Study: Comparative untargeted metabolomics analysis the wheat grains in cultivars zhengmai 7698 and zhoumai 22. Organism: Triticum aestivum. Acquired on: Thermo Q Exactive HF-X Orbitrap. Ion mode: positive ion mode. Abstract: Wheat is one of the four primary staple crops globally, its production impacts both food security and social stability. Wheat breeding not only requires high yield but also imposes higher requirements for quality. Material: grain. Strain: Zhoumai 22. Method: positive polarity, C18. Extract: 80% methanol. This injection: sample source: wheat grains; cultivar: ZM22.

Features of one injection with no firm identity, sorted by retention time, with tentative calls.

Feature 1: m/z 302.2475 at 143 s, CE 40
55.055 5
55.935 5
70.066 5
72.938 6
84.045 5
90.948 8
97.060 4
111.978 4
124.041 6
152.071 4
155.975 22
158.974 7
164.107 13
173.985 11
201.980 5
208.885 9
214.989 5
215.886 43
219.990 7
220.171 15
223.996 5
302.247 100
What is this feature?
Best ion formula, uncertain: C20H32NO+. This scan alone may not settle the call. The spectrum may be mixed.

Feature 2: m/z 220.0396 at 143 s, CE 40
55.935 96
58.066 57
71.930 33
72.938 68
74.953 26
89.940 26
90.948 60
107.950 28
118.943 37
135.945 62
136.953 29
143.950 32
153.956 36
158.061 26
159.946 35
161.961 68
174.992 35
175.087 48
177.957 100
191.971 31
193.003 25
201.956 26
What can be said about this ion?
Likely inorganic or metal-containing ion. The spectrum may be mixed.

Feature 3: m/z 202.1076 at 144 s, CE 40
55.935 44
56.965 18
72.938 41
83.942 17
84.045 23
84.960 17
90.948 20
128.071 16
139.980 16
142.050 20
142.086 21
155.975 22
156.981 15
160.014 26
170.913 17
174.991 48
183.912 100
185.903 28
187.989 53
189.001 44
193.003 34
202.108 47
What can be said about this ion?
Best ion formula, uncertain: C9H16NO4+. The call may need more than this one scan. Much of the strong signal is not assigned to this ion. The spectrum may be mixed.
